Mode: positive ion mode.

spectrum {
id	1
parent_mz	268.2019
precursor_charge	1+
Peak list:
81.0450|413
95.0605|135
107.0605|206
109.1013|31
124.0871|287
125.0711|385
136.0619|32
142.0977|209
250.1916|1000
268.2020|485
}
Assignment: Tentatively CCCCCCCC(=O)NC(CO)Cc1cnc[nH]1 (C14H25N3O2, [M+H]+). Class: Fatty Acyls. Confidence 0.64. Eluted at 494 s.
Peak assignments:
268.2020 C14H26N3O2+ (precursor)
250.1916 C14H24N3O+ (loss of H2O)
142.0977 C6H12N3O+
125.0711 C6H9N2O+
124.0871 C6H10N3+
107.0605 C6H7N2+
95.0605 C5H7N2+
81.0450 C4H5N2+
Possible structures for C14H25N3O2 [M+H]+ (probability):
CCCCCCCC(=O)NC(CO)Cc1cnc[nH]1 (64%)
not listed (36%)

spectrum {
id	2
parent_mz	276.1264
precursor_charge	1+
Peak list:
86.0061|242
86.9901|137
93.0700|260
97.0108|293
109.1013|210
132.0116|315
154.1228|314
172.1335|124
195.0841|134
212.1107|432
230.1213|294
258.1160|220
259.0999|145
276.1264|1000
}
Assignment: Tentatively 2-(7-carboxyheptyl)-1,3-thiazolidine-4-carboxylic acid, O=C(O)CCCCCCCC1NC(C(=O)O)CS1 (C12H21NO4S, [M+H]+). Class: Carboxylic acids and derivatives. Confidence 0.68. Eluted at 508 s.
Peak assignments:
276.1264 C12H22NO4S+ (precursor)
259.0999 C12H19O4S+ (loss of NH3)
258.1160 C12H20NO3S+ (loss of H2O)
230.1213 C11H20NO2S+ (loss of CH2O2)
212.1107 C11H18NOS+ (loss of CH2O2 + H2O)
195.0841 C11H15OS+ (loss of CH7NO3)
172.1335 C9H18NO2+
154.1228 C9H16NO+
132.0116 C4H6NO2S+
109.1013 C8H13+
97.0108 C5H5S+
93.0700 C7H9+
86.9901 C3H3OS+
86.0061 C3H4NS+
Possible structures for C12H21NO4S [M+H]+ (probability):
2-(7-carboxyheptyl)-1,3-thiazolidine-4-carboxylic acid, O=C(O)CCCCCCCC1NC(C(=O)O)CS1 (68%)
not listed (32%)

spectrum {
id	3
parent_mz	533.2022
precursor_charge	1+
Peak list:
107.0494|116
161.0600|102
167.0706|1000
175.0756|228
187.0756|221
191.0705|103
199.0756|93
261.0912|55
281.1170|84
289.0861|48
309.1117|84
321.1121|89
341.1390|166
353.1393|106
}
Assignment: [M+H-H2O]+ of C27H34O12; a weak lead is COc1cc(C2Oc3c(OC)cc(C=CCO)cc3C2COC2OC(CO)C(O)C(O)C2O)cc(OC)c1O or something close to it. Class: 2-arylbenzofuran flavonoids. Confidence 0.51. Eluted at 511 s.
Peak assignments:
353.1393 C21H21O5+
341.1390 C20H21O5+
321.1121 C20H17O4+
309.1117 C19H17O4+
289.0861 C19H13O3+
281.1170 C18H17O3+
261.0912 C18H13O2+
199.0756 C13H11O2+
191.0705 C11H11O3+
187.0756 C12H11O2+
175.0756 C11H11O2+
167.0706 C9H11O3+
161.0600 C10H9O2+
107.0494 C7H7O+

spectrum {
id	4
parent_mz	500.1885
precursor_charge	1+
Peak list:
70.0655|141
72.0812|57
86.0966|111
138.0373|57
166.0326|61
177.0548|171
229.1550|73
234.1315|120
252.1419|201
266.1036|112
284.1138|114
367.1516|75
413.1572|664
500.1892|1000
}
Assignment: By mass alone: 86.0966 C5H12N+, 72.0812 C4H10N+, 70.0655 C4H8N+. Often a marker: 70.0655 (proline immonium); isomers are possible. Candidate ion formulas, none certain: C22H34N3O6S2+ (100% of fragment height). Eluted at 500 s.

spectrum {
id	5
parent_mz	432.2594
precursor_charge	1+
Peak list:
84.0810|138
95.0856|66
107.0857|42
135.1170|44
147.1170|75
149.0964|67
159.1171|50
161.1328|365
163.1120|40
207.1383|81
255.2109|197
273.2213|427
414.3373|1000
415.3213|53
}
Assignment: Likely formula C21H34O8 ([M+NH4]+, ion C21H38NO8+). This scan alone may not settle the call. Confidence 0.78. Eluted at 493 s.
Peak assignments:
273.2213 C19H29O+
255.2109 C19H27+
207.1383 C13H19O2+
161.1328 C12H17+
159.1171 C12H15+
149.0964 C10H13O+
147.1170 C11H15+
135.1170 C10H15+
107.0857 C8H11+
95.0856 C7H11+

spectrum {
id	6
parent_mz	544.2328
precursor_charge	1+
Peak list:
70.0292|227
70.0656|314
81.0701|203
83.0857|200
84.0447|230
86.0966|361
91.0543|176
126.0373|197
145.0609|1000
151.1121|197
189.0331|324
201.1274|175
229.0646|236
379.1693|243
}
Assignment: By mass alone: 151.1121 C10H15O+, 145.0609 C5H9N2O3+, 91.0543 C7H7+, 86.0966 C5H12N+, 84.0447 C4H6NO+, 83.0857 C6H11+, 81.0701 C6H9+, 70.0656 C4H8N+, 70.0292 C3H4NO+. Often a marker: 91.0543 (benzyl or tropylium), 86.0966 (leucine or isoleucine immonium), 84.0447 (glutamate or glutamine fragment); isomers are possible. Candidate ion formulas, none certain: C24H38N3O9S+ (100% of fragment height). Eluted at 507 s.

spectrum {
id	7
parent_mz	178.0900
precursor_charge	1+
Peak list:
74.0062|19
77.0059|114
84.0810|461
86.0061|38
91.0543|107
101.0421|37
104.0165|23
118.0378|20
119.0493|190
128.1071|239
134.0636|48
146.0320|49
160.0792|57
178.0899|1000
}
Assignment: Ion formula probably C7H16NO2S+. Confidence 0.64. Eluted at 507 s.
Peak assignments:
178.0899 C7H16NO2S+ (precursor)
160.0792 C7H14NOS+ (loss of H2O)
134.0636 C5H12NOS+ (loss of C2H4O)
128.1071 C7H14NO+ (loss of H2OS)
104.0165 C3H6NOS+ (loss of C4H10O)
101.0421 C5H9S+ (loss of C2H7NO2)
91.0543 C7H7+ (loss of H9NO2S)
86.0061 C3H4NS+ (loss of C4H12O2)
84.0810 C5H10N+ (loss of C2H6O2S)
77.0059 C2H5OS+
74.0062 C2H4NS+

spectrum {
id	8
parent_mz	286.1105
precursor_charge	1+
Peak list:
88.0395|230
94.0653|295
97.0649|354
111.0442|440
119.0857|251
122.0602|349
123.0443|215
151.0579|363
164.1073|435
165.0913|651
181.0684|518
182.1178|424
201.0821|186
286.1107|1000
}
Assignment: The ion is C13H20NO4S+. This scan alone may not settle the call. Confidence 0.90. Eluted at 506 s.
Peak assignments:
286.1107 C13H20NO4S+ (precursor)
182.1178 C10H16NO2+
181.0684 C10H13OS+
165.0913 C10H13O2+
164.1073 C10H14NO+
151.0579 C9H11S+
123.0443 C7H7O2+
122.0602 C7H8NO+
119.0857 C9H11+
111.0442 C6H7O2+
97.0649 C6H9O+
94.0653 C6H8N+
88.0395 C3H6NO2+

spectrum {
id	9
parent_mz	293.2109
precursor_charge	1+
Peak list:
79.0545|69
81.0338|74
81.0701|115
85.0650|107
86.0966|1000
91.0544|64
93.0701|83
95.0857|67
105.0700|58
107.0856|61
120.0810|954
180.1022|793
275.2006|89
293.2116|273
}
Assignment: By mass alone: 107.0856 C8H11+, 105.0700 C8H9+, 95.0857 C7H11+, 93.0701 C7H9+, 91.0544 C7H7+, 86.0966 C5H12N+, 85.0650 C5H9O+, 81.0701 C6H9+, 81.0338 C5H5O+, 79.0545 C6H7+. Often a marker: 86.0966 (leucine or isoleucine immonium); isomers are possible. Eluted at 503 s.

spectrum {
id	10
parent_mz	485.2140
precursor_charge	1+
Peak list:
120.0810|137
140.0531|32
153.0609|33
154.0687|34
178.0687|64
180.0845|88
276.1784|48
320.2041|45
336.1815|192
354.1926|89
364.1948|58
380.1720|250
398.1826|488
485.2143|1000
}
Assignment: By mass alone: 120.0810 C8H10N+. Often a marker: 120.0810 (phenylalanine immonium); isomers are possible. Candidate ion formulas, none certain: C23H37N2O5S2+ (100% of fragment height). Eluted at 511 s.

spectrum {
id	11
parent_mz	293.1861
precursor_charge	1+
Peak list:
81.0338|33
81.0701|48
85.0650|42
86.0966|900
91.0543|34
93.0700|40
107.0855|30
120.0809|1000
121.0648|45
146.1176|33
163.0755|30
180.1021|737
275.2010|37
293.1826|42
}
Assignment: [M+H]+ of C16H24N2O3; a weak lead is COC(=O)C(Cc1ccccc1)NC(=O)C(N)CC(C)C or something close to it. Class: Carboxylic acids and derivatives. Confidence 0.69. Eluted at 504 s.
Peak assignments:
180.1021 C10H14NO2+
121.0648 C8H9O+
120.0809 C8H10N+
93.0700 C7H9+
86.0966 C5H12N+
85.0650 C5H9O+
81.0701 C6H9+
Possible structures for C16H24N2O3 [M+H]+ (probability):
COC(=O)C(Cc1ccccc1)NC(=O)C(N)CC(C)C (69%)
not listed (31%)

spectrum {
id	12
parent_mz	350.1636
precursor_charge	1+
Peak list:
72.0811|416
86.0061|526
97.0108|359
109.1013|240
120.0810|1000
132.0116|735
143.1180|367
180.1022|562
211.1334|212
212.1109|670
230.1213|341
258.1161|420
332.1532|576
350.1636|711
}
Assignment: Likely formula C15H27NO6S ([M+H]+, ion C15H28NO6S+). Class: Carboxylic acids and derivatives. Confidence 0.86. Eluted at 497 s.
Peak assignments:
350.1636 C15H28NO6S+ (precursor)
332.1532 C15H26NO5S+ (loss of H2O)
258.1161 C12H20NO3S+ (loss of C3H8O3)
230.1213 C11H20NO2S+
212.1109 C11H18NOS+
211.1334 C12H19O3+
180.1022 C10H14NO2+
132.0116 C4H6NO2S+
120.0810 C8H10N+
109.1013 C8H13+
97.0108 C5H5S+
86.0061 C3H4NS+
72.0811 C4H10N+
Possible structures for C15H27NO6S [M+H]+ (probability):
O=C(CCCCCCCC1NC(C(=O)O)CS1)OCC(O)CO (in silico) (21%)
not listed (79%)

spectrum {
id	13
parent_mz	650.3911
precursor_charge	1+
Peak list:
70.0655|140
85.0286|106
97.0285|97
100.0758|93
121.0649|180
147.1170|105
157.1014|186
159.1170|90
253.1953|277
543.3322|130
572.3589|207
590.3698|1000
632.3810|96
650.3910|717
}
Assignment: Likely formula C35H55NO10 ([M+H]+, ion C35H56NO10+). Confidence 0.74. Eluted at 498 s.
Peak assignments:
650.3910 C35H56NO10+ (precursor)
632.3810 C35H54NO9+ (loss of H2O)
590.3698 C33H52NO8+ (loss of C2H4O2)
572.3589 C33H50NO7+ (loss of C2H6O3)
543.3322 C32H47O7+
253.1953 C19H25+
159.1170 C12H15+
157.1014 C12H13+
147.1170 C11H15+
121.0649 C8H9O+
100.0758 C5H10NO+
97.0285 C5H5O2+
85.0286 C4H5O2+
70.0655 C4H8N+

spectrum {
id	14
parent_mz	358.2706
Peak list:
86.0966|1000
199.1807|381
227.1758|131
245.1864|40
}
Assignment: Likely formula C18H35N3O4 ([M+H]+, ion C18H36N3O4+). Confidence 0.99. Eluted at 494 s.
Peak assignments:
245.1864 C12H25N2O3+
227.1758 C12H23N2O2+
199.1807 C11H23N2O+
86.0966 C5H12N+
Possible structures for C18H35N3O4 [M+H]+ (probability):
Leu-leu-leu, CC(C)CC(N)C(=O)NC(CC(C)C)C(=O)NC(CC(C)C)C(=O)O (15%)
Ile-Ile-Ile, CCC(C)C(N)C(=O)NC(C(=O)NC(C(=O)O)C(C)CC)C(C)CC (4%)
not listed (81%)

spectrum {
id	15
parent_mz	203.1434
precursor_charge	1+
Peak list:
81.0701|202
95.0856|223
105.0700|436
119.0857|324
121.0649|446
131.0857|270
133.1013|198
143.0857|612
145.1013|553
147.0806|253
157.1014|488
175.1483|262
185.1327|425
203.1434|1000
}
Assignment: Precursor loses H2O to 185.1327, CO to 175.1483, C2H6O to 157.1014, C4H8 to 147.0806. By mass alone: 157.1014 C12H13+, 145.1013 C11H13+, 143.0857 C11H11+, 133.1013 C10H13+, 131.0857 C10H11+, 121.0649 C8H9O+, 119.0857 C9H11+, 105.0700 C8H9+, 95.0856 C7H11+, 81.0701 C6H9+. Eluted at 497 s.

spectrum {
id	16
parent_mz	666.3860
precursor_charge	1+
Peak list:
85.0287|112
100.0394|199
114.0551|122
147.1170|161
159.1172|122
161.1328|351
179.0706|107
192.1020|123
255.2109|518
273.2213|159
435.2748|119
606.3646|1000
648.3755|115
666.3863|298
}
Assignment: Ion formula probably C35H56NO11+. Confidence 0.59. Eluted at 504 s.
Peak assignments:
666.3863 C35H56NO11+ (precursor)
648.3755 C35H54NO10+ (loss of H2O)
606.3646 C33H52NO9+ (loss of C2H4O2)
435.2748 C25H39O6+
273.2213 C19H29O+
255.2109 C19H27+
192.1020 C11H14NO2+
179.0706 C10H11O3+
161.1328 C12H17+
159.1172 C12H15+
147.1170 C11H15+
114.0551 C5H8NO2+
100.0394 C4H6NO2+
85.0287 C4H5O2+

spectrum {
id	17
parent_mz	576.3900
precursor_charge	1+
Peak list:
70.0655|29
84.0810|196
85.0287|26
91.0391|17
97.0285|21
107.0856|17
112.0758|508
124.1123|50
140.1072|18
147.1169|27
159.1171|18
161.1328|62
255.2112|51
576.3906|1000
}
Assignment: Ion formula probably C33H54NO7+. Confidence 0.76. Eluted at 496 s.
Peak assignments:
576.3906 C33H54NO7+ (precursor)
255.2112 C19H27+
161.1328 C12H17+
147.1169 C11H15+
124.1123 C8H14N+
112.0758 C6H10NO+
97.0285 C5H5O2+
85.0287 C4H5O2+
84.0810 C5H10N+
70.0655 C4H8N+

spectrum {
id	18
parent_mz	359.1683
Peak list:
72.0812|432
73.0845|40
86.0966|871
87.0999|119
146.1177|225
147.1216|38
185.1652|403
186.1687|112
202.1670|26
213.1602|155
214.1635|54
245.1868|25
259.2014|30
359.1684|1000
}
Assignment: By mass alone: 146.1177 C7H16NO2+, 86.0966 C5H12N+, 72.0812 C4H10N+. Often a marker: 86.0966 (leucine or isoleucine immonium); isomers are possible. Eluted at 512 s.

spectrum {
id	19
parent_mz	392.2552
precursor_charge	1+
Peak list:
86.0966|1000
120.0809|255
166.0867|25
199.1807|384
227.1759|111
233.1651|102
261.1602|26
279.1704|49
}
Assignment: [M+H]+ of C21H33N3O4; a weak lead is Leu-Ile-Phe, CCC(C)C(NC(=O)C(N)CC(C)C)C(=O)NC(Cc1ccccc1)C(=O)O or something close to it. Class: Polypeptides. Confidence 0.52. Eluted at 506 s.
Peak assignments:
279.1704 C15H23N2O3+
233.1651 C14H21N2O+
227.1759 C12H23N2O2+
199.1807 C11H23N2O+
120.0809 C8H10N+
86.0966 C5H12N+
Possible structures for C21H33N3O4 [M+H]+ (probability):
Leu-Leu-Phe, CC(C)CC(N)C(=O)NC(CC(C)C)C(=O)NC(Cc1ccccc1)C(=O)O (14%)
Ile-Leu-Phe, CCC(C)C(N)C(=O)NC(CC(C)C)C(=O)NC(Cc1ccccc1)C(=O)O (5%)
Ile-Ile-Phe, CCC(C)C(N)C(=O)NC(C(=O)NC(Cc1ccccc1)C(=O)O)C(C)CC (4%)
Leu-Ile-Phe, CCC(C)C(NC(=O)C(N)CC(C)C)C(=O)NC(Cc1ccccc1)C(=O)O (3%)
not listed (74%)

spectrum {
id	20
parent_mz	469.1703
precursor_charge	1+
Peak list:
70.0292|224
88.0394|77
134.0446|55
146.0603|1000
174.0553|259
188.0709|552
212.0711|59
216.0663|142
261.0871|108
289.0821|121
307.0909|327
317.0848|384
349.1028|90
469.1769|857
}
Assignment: The ion is C20H30NaO11+. This scan alone may not settle the call. Eluted at 492 s.

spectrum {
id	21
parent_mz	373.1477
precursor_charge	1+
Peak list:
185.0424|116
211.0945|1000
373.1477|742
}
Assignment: Likely formula C15H26O9 ([M+Na]+, ion C15H26NaO9+). Confidence 0.74. Eluted at 506 s.
Peak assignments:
373.1477 C15H26NaO9+ (precursor)
211.0945 C9H16NaO4+
185.0424 C6H10NaO5+
Possible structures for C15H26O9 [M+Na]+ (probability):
AzAG, O=C(O)CCCCCCCC(=O)OC1OC(CO)C(O)C(O)C1O (12%)
not listed (88%)

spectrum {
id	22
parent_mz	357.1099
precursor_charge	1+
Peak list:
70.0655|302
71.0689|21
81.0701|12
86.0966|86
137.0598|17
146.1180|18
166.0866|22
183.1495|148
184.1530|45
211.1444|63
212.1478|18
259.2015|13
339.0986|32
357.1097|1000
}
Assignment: Likely formula C13H22N2O6S ([M+Na]+, ion C13H22N2NaO6S+). Class: Carboxylic acids and derivatives. This ion alone may not settle the call. Confidence 0.81. Eluted at 506 s.
Peak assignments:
357.1097 C13H22N2NaO6S+ (precursor)
339.0986 C13H20N2NaO5S+ (loss of H2O)
211.1444 C11H19N2O2+
183.1495 C10H19N2O+
166.0866 C9H12NO2+
146.1180 C7H16NO2+
137.0598 C8H9O2+
86.0966 C5H12N+
70.0655 C4H8N+

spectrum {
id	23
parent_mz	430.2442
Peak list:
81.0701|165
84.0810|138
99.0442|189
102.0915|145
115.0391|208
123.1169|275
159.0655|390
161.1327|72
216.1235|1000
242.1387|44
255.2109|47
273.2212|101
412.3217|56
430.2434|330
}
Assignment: [M+H]+ of C21H35NO8, probably COC(=O)CCC(=O)OCCN1C(C)(C)CC(OC(=O)CCC(=O)OC)CC1(C)C. Confidence 0.76. Eluted at 495 s.
Peak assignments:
430.2434 C21H36NO8+ (precursor)
273.2212 C19H29O+
255.2109 C19H27+
242.1387 C12H20NO4+
216.1235 C10H18NO4+
161.1327 C12H17+
159.0655 C7H11O4+ (*CCOC(=O)CCC(=O)OC)
123.1169 C9H15+
115.0391 C5H7O3+ (*C(=O)CCC(=O)OC)
102.0915 C5H12NO+
99.0442 C5H7O2+
84.0810 C5H10N+ tetrahydropyridinium (piperidine type)
81.0701 C6H9+
Possible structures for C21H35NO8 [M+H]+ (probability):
COC(=O)CCC(=O)OCCN1C(C)(C)CC(OC(=O)CCC(=O)OC)CC1(C)C (76%)
not listed (24%)

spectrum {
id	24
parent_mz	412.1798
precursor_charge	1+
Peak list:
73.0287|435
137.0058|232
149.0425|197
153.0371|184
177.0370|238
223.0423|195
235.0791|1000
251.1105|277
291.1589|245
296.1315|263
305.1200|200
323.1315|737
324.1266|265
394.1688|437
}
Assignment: Precursor loses H2O to 394.1688. Candidate ion formulas, none certain: C20H30NO6S+ (100% of fragment height). If right, neutral C20H29NO6S, [M+H]+. Under C20H30NO6S+: fragment formulas: 394.1688 C20H28NO5S+, 324.1266 C16H22NO4S+, 323.1315 C17H23O4S+, 305.1200 C17H21O3S+, 296.1315 C15H22NO3S+, 291.1589 C17H23O4+, 251.1105 C14H19O2S+, 235.0791 C13H15O2S+, 223.0423 C11H11O3S+, 177.0370 C10H9OS+, 153.0371 C8H9OS+, 149.0425 C9H9S+, 137.0058 C7H5OS+, 73.0287 C3H5O2+. Eluted at 490 s.

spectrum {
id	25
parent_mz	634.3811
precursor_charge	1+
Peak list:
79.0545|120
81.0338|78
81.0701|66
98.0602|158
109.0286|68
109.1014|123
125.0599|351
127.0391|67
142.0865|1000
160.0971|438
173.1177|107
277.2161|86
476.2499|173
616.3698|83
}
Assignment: Candidate ion formulas, none certain: C31H56NO12+ (100% of fragment height). If right, neutral C31H55NO12, [M+H]+. Under C31H56NO12+: assigned ions: 616.3698 C31H54NO11+, 476.2499 C22H38NO10+, 277.2161 C18H29O2+, 173.1177 C9H17O3+, 160.0971 C7H14NO3+, 142.0865 C7H12NO2+, 127.0391 C6H7O3+, 125.0599 C7H9O2+, 109.1014 C8H13+, 109.0286 C6H5O2+, 98.0602 C5H8NO+, 81.0701 C6H9+, 81.0338 C5H5O+, 79.0545 C6H7+. Eluted at 508 s.

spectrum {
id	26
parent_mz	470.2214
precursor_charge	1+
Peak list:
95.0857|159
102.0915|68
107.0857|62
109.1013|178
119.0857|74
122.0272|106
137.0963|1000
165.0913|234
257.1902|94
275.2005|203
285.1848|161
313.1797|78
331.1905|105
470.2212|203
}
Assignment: Ion formula probably C23H36NO7S+. Confidence 0.66. Eluted at 508 s.
Peak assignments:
470.2212 C23H36NO7S+ (precursor)
331.1905 C20H27O4+
313.1797 C20H25O3+
285.1848 C19H25O2+
275.2005 C18H27O2+
257.1902 C18H25O+
165.0913 C10H13O2+
137.0963 C9H13O+
122.0272 C3H8NO2S+
119.0857 C9H11+
109.1013 C8H13+
107.0857 C8H11+
102.0915 C5H12NO+
95.0857 C7H11+

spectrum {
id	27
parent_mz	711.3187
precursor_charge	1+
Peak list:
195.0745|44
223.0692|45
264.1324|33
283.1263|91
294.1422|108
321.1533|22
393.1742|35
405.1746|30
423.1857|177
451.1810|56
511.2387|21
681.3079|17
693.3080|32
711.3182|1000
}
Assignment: Likely formula C29H48N6O13 ([M+Na]+, ion C29H48N6NaO13+). Class: Carboxylic acids and derivatives. This ion alone may not settle the call. Confidence 0.86. Eluted at 513 s.
Peak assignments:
711.3182 C29H48N6NaO13+ (precursor)
693.3080 C29H46N6NaO12+ (loss of H2O)
681.3079 C28H46N6NaO12+ (loss of CH2O)
264.1324 C11H19N3NaO3+
223.0692 C8H12N2NaO4+
195.0745 C7H12N2NaO3+

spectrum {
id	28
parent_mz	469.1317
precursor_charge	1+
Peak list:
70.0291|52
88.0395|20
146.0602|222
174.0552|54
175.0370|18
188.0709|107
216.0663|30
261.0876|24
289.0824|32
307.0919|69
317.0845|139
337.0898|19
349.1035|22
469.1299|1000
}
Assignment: The ion is C19H26NaO12+. Eluted at 493 s.

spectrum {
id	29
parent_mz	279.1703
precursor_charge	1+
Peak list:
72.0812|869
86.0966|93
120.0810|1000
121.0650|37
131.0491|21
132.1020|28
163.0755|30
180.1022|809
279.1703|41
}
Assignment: [M+H]+ of C15H22N2O3; a weak lead is COC(=O)C(Cc1ccccc1)NC(=O)C(N)C(C)C or something close to it. Class: Carboxylic acids and derivatives. Confidence 0.59. Eluted at 490 s.
Peak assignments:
279.1703 C15H23N2O3+ (precursor)
180.1022 C10H14NO2+ (loss of C5H9NO)
120.0810 C8H10N+
86.0966 C5H12N+
72.0812 C4H10N+
Possible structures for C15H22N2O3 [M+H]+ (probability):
COC(=O)C(Cc1ccccc1)NC(=O)C(N)C(C)C (59%)
methyl 2-(2-aminopentanoylamino)-3-phenylpropanoate, CCCC(N)C(=O)NC(Cc1ccccc1)C(=O)OC (8%)
not listed (33%)

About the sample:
Species: Solanum lycopersicum
Acquired on: Q Exactive
Material: Mesocarp
Method: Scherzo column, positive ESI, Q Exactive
Extract: methanol-water (1:1)
Dataset: Tomato Endophyte Positive Mode
